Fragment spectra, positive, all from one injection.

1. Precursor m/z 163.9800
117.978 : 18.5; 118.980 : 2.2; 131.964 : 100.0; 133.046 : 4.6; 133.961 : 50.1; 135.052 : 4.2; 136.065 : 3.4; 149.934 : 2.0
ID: Reads as inorganic or metal-containing ion. A better scan would help confirm this. (p = 0.78). RT = 19.3 min

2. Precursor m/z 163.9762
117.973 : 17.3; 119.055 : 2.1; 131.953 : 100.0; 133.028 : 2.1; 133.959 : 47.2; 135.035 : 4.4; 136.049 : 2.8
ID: Reads as inorganic or metal-containing ion. (p = 0.65). RT = 19.3 min

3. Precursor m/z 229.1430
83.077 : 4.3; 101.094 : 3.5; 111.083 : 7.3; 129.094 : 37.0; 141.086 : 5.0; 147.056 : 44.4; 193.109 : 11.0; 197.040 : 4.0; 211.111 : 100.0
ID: Ion formula C12H21O4+; adduct and structure open. A better scan would help confirm this. Some main peaks are unassigned, so the spectrum may be mixed. RT = 19.3 min

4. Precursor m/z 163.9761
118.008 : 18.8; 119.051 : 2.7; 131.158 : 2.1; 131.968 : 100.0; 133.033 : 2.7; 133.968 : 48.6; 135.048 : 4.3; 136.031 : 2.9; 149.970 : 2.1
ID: Reads as inorganic or metal-containing ion. A better scan would help confirm this. (p = 0.56). RT = 19.4 min

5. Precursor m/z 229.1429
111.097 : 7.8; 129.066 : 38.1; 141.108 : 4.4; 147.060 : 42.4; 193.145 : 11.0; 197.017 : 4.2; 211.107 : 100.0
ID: Ion formula C12H21O4+; adduct and structure open. A better scan would help confirm this. Some main peaks are unassigned, so the spectrum may be mixed. RT = 19.4 min

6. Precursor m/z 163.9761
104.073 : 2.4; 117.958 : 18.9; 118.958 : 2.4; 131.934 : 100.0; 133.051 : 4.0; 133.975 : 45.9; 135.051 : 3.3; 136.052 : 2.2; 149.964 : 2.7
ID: Reads as inorganic or metal-containing ion. A better scan would help confirm this. (p = 0.70). RT = 19.4 min

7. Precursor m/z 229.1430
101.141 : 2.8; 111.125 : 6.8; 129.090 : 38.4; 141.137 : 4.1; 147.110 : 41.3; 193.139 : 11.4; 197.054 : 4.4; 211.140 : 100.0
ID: Ion formula probably C12H21O4+. A better scan would help confirm this. Some main peaks are unassigned, so the spectrum may be mixed. RT = 19.4 min

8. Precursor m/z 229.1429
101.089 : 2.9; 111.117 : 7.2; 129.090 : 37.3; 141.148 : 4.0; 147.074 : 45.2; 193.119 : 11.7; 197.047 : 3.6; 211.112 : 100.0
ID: Ion formula probably C12H21O4+. A better scan would help confirm this. Some main peaks are unassigned, so the spectrum may be mixed. RT = 19.4 min

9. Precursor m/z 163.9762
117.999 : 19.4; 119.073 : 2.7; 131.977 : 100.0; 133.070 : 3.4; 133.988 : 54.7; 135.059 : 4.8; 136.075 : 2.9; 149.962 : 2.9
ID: Reads as inorganic or metal-containing ion. A better scan would help confirm this. (p = 0.65). RT = 19.4 min

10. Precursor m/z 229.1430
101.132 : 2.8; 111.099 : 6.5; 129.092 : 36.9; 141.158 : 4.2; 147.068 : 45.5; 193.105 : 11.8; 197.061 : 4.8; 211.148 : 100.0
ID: Ion formula C12H21O4+; adduct and structure open. A better scan would help confirm this. Some main peaks are unassigned, so the spectrum may be mixed. RT = 19.4 min

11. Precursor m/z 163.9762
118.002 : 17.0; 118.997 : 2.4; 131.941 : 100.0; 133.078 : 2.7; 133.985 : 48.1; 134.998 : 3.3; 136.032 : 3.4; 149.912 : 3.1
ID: Reads as inorganic or metal-containing ion. A better scan would help confirm this. (p = 0.69). RT = 19.4 min

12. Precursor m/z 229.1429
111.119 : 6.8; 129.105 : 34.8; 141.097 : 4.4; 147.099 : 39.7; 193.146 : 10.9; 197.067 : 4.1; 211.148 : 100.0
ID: Ion formula probably C12H21O4+. A better scan would help confirm this. Some main peaks are unassigned, so the spectrum may be mixed. RT = 19.4 min

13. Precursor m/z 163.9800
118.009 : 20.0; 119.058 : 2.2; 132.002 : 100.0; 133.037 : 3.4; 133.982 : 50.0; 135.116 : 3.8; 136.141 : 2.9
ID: Reads as inorganic or metal-containing ion. A better scan would help confirm this. (p = 0.78). RT = 19.4 min

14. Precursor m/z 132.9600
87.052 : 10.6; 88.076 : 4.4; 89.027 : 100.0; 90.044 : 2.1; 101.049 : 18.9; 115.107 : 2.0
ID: Reads as inorganic or metal-containing ion. A better scan would help confirm this. (p = 0.78). RT = 19.5 min

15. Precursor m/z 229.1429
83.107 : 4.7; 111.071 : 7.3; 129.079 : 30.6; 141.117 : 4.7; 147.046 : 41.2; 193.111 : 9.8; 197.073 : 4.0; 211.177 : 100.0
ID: Ion formula probably C12H21O4+. A better scan would help confirm this. Some main peaks are unassigned, so the spectrum may be mixed. RT = 19.5 min

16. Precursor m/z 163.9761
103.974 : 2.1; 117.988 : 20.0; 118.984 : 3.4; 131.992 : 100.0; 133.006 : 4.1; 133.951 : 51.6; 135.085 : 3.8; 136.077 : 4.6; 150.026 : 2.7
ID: Reads as inorganic or metal-containing ion. A better scan would help confirm this. (p = 0.74). RT = 19.5 min

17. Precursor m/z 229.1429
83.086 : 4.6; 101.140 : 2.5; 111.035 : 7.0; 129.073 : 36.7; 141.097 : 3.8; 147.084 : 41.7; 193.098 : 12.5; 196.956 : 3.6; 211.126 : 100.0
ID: Ion formula probably C12H21O4+. A better scan would help confirm this. Some main peaks are unassigned, so the spectrum may be mixed. RT = 19.5 min

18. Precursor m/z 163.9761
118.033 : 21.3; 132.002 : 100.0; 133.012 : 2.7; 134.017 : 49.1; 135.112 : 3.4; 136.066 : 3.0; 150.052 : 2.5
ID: Reads as inorganic or metal-containing ion. A better scan would help confirm this. (p = 0.67). RT = 19.5 min

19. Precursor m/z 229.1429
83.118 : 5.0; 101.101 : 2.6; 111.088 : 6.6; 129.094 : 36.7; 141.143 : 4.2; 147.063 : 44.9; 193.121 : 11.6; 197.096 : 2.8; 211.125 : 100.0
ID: Ion formula probably C12H21O4+. A better scan would help confirm this. Some main peaks are unassigned, so the spectrum may be mixed. RT = 19.5 min

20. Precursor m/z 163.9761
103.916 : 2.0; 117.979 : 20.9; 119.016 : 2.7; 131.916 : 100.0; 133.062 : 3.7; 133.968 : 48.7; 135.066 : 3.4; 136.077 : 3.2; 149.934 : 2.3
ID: Reads as inorganic or metal-containing ion. A better scan would help confirm this. (p = 0.67). RT = 19.5 min

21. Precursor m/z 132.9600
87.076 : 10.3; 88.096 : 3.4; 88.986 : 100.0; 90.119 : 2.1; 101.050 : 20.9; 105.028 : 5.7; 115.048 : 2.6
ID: Reads as inorganic or metal-containing ion. A better scan would help confirm this. (p = 0.78). RT = 19.5 min

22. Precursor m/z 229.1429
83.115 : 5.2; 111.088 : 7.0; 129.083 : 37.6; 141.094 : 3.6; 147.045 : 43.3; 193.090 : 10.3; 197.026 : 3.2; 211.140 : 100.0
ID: Ion formula probably C12H21O4+. Some main peaks are unassigned, so the spectrum may be mixed. RT = 19.5 min

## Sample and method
Species: Homo sapiens
Instrument: LTQ Orbitrap Velos (Thermo Scientific)
Material: maternal plasma
Project: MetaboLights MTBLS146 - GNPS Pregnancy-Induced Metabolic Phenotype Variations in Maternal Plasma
Tags: Homo sapiens
